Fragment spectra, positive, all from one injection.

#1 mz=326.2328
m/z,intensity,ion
57.0703,9,C4H9+
60.0378,7,
95.0857,32,C7H11+
97.0649,14,C6H9O+
107.0859,16,C8H11+
116.9840,6,
122.0968,65,C8H12N+
123.0424,10,
123.0807,22,
136.0763,39,C8H10NO+
136.0850,6,
137.0584,6,
141.0916,53,C8H13O2+
150.0914,28,C9H12NO+
154.0864,20,C8H12NO2+
168.1021,89,C9H14NO2+
169.1054,17,
178.0869,21,C10H12NO2+
186.1123,12,C9H16NO3+
196.0976,84,C10H14NO3+
197.0997,13,
214.1080,24,C10H16NO4+
243.0655,16,
257.1174,39,
271.0968,18,
285.1129,100,
286.1195,47,
Result: Ion C18H32NO4+, likely [M+H]+ of C18H31NO4; structure open. (p = 0.92). It comes off at 6.1 min.

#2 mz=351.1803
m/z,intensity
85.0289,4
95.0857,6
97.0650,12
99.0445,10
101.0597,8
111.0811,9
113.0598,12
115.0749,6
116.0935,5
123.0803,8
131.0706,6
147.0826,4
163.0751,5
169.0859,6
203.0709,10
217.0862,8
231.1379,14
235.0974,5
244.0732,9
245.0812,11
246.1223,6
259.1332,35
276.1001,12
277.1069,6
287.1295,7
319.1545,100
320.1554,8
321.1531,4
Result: Precursor loses CH4O to 319.1545. Ranked ion formulas (unconfirmed): C19H27O6+ (83% of fragment height). If right, neutral C19H26O6, [M+H]+. Under C19H27O6+: peaks explained: 319.1545 C18H23O5+, 287.1295 C17H19O4+, 277.1069 C15H17O5+, 259.1332 C16H19O3+, 235.0974 C13H15O4+, 231.1379 C15H19O2+, 217.0862 C13H13O3+, 203.0709 C12H11O3+, 169.0859 C9H13O3+, 163.0751 C10H11O2+, 131.0706 C6H11O3+, 115.0749 C6H11O2+, 113.0598 C6H9O2+, 111.0811 C7H11O+, 101.0597 C5H9O2+, 99.0445 C5H7O2+, 97.0650 C6H9O+, 95.0857 C7H11+, 85.0289 C4H5O2+. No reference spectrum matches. It comes off at 5.4 min.

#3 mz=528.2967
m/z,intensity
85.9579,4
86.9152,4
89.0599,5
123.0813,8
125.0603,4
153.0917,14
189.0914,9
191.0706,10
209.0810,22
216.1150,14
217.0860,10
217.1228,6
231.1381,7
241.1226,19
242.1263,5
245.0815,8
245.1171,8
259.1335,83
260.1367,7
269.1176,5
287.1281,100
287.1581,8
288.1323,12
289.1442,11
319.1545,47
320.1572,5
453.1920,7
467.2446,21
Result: Ranked ion formulas (unconfirmed): C30H42NO7+ (86% of fragment height). Under C30H42NO7+: assigned ions: 467.2446 C28H35O6+, 319.1545 C18H23O5+, 289.1442 C17H21O4+, 287.1281 C17H19O4+, 269.1176 C17H17O3+, 259.1335 C16H19O3+, 245.1171 C15H17O3+, 245.0815 C14H13O4+, 241.1226 C16H17O2+, 231.1381 C15H19O2+, 217.1228 C14H17O2+, 217.0860 C13H13O3+, 209.0810 C11H13O4+, 191.0706 C11H11O3+, 189.0914 C12H13O2+, 153.0917 C9H13O2+, 125.0603 C7H9O2+. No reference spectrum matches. It comes off at 5.8 min.

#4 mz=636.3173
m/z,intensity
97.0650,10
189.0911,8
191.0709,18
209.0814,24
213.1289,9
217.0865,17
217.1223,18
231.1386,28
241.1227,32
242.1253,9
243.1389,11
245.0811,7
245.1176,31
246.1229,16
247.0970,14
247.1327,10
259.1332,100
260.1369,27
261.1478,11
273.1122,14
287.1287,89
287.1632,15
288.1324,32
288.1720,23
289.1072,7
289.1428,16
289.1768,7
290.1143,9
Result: Fragments with one fitting formula: 97.0650 C6H9O+. Formula: undetermined. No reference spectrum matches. It comes off at 6.8 min.

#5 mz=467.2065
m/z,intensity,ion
67.0547,5,C5H7+
89.0598,4,
95.0494,7,C6H7O+
97.0649,9,C6H9O+
99.0443,7,C5H7O2+
105.0705,4,C8H9+
113.0601,16,C6H9O2+
123.0807,6,
125.0607,4,C7H9O2+
141.0558,6,C7H9O3+
151.0764,4,C9H11O2+
177.0558,4,C10H9O3+
193.0499,5,C10H9O4+
299.1298,6,
326.1500,9,
353.1393,9,C21H21O5+
354.1455,10,
362.1522,6,C23H22O4+•
365.1384,5,C22H21O5+
388.3730,4,
397.2014,12,C24H29O5+ loss of C3H2O2
407.1502,6,C24H23O6+ loss of C3H8O
421.2033,6,C26H29O5+ loss of CH2O2
424.1512,5,
439.1686,20,
449.1971,19,C27H29O6+ loss of H2O
452.1819,8,
467.2060,100,precursor
Result: Best ion formula, uncertain: C27H31O7+. (p = 0.57). It comes off at 6.1 min.

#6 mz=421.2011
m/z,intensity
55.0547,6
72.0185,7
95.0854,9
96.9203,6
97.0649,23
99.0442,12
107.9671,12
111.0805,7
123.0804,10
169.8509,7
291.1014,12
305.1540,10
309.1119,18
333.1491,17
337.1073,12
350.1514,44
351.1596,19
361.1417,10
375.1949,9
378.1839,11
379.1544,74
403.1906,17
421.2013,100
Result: Precursor loses H2O to 403.1906, C3H6 to 379.1544. Ranked ion formulas (unconfirmed): C26H29O5+ (81% of fragment height); C18H33N2O7S+ (89% of fragment height). Under C26H29O5+: fragment formulas: 403.1906 C26H27O4+, 379.1544 C23H23O5+, 351.1596 C22H23O4+, 337.1073 C20H17O5+, 333.1491 C22H21O3+, 309.1119 C19H17O4+, 305.1540 C21H21O2+, 291.1014 C19H15O3+, 111.0805 C7H11O+, 99.0442 C5H7O2+, 97.0649 C6H9O+, 95.0854 C7H11+, 55.0547 C4H7+. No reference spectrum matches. It comes off at 5.4 min.

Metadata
Source: Homo sapiens
Mass spectrometer: Q Exactive
Sample: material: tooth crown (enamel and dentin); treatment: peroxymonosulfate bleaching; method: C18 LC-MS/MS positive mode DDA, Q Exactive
Study: phase 3 300 human teeth samples
Repository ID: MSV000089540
